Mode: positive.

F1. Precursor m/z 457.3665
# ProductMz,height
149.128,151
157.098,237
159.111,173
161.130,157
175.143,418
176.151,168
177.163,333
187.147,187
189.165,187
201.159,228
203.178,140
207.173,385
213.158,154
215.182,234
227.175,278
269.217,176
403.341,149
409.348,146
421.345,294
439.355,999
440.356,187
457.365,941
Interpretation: Ion formula C30H49O3+; adduct and structure open. Eluted at 530 s.

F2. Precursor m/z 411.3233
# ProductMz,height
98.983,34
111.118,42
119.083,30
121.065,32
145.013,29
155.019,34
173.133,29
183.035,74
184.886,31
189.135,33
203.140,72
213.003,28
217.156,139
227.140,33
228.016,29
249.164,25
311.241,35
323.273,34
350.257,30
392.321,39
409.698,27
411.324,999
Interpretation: Best ion formula, uncertain: C28H43O2+. Eluted at 536 s.

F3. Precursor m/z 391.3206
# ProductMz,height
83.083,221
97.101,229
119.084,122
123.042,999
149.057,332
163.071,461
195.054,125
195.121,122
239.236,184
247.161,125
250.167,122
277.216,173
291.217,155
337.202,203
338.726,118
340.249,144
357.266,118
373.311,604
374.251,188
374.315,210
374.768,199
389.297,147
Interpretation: Best ion formula, uncertain: C25H43O3+. A better scan would help confirm this. Eluted at 547 s.

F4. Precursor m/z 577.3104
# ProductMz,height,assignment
131.005,61,
145.085,202,C7H13O3+
169.015,66,
176.993,103,
185.077,75,C7H14NaO4+
187.141,80,
247.035,84,
265.041,390,C7H15NaO7P+
313.272,170,C19H37O3+
314.279,88,
337.273,104,C21H37O3+
338.271,51,
407.334,53,C22H47O6+
415.228,63,
416.077,67,
433.230,143,
447.242,71,C20H41NaO7P+
501.386,51,
507.274,75,
525.878,55,
575.399,58,
577.311,999,C26H51NaO10P+ precursor
Interpretation: Best ion formula, uncertain: C26H51NaO10P+. Eluted at 559 s.

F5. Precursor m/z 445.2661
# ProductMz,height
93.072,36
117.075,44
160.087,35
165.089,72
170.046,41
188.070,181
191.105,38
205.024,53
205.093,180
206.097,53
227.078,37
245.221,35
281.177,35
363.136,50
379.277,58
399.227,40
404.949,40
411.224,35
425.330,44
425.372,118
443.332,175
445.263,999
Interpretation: Best ion formula, uncertain: C25H37N2O5+. A better scan would help confirm this. Eluted at 594 s.

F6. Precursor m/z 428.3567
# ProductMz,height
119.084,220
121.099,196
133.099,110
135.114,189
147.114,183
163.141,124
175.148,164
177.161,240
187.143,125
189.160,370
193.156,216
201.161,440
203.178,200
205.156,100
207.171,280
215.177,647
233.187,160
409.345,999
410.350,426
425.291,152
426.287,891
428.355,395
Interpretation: Best ion formula, uncertain: C29H47O2+. What was isolated is the M+1 isotope of that ion. Eluted at 596 s.

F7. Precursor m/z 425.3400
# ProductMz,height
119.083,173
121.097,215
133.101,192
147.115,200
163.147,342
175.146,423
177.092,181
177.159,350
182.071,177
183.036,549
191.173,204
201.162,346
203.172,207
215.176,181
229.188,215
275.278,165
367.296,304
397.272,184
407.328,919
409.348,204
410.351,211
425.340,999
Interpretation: Ion formula C29H45O2+; adduct and structure open. Eluted at 626 s.

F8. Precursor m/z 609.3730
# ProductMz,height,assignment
83.088,59,
145.084,999,C7H13O3+
146.086,90,
209.151,36,
269.183,41,
284.822,38,
286.810,42,
288.859,34,
293.300,38,
335.219,48,
367.320,653,C23H43O3+
368.321,205,
415.362,38,
435.886,34,
437.359,67,C27H49O4+
438.383,44,
565.309,53,C27H50O10P+ loss of C3H8
573.358,182,
574.358,78,
606.475,37,
607.336,48,
607.460,122,
Interpretation: Best ion formula, uncertain: C30H58O10P+. Eluted at 660 s.

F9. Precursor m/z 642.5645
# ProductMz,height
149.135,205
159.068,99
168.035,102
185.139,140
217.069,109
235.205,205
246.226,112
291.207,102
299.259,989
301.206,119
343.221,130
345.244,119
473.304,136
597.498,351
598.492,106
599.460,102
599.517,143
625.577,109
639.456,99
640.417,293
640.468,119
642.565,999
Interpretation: Best ion formula, uncertain: C38H76NO6+. Eluted at 698 s.

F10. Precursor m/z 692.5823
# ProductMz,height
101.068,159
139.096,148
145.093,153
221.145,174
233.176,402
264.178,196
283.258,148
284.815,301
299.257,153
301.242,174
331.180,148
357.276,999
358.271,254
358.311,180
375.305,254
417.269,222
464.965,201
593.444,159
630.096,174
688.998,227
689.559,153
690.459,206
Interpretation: Best ion formula, uncertain: C42H78NO6+. This ion alone may not settle the call. Eluted at 751 s.

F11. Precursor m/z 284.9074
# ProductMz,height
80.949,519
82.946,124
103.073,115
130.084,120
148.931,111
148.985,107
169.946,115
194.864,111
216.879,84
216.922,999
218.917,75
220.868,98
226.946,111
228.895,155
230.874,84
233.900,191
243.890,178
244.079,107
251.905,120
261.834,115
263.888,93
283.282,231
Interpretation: Best ion formula, uncertain: C6H5Cl3NaO5+. This ion alone may not settle the call. Much of the strong signal is not assigned to this ion. Eluted at 868 s.

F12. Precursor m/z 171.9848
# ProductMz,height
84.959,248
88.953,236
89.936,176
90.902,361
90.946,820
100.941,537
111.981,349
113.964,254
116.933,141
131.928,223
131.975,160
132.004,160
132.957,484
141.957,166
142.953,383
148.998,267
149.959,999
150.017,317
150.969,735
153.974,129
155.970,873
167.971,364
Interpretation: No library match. No formula scored well. Mass differences fit H2O to 153.974. Eluted at 899 s.

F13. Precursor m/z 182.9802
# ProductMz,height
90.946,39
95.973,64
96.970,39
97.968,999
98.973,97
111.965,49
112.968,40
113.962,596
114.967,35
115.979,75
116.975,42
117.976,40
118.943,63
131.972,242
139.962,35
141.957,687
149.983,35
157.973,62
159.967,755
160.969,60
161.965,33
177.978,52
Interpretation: Reads as inorganic or metal-containing ion. Eluted at 901 s.

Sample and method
Source: Mus musculus
Mass spectrometer: maXis
Preparation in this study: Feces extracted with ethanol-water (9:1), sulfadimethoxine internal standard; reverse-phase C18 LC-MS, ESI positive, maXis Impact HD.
Material: feces
Strain: C57Bl/6
Method: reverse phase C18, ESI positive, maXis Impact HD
Time: 11 months
Treatment: normal chow diet
Health: NASH,lean, adenomas
Extract: ethanol-water (9:1)
Genotype: wild type
Antibiotics: none
Data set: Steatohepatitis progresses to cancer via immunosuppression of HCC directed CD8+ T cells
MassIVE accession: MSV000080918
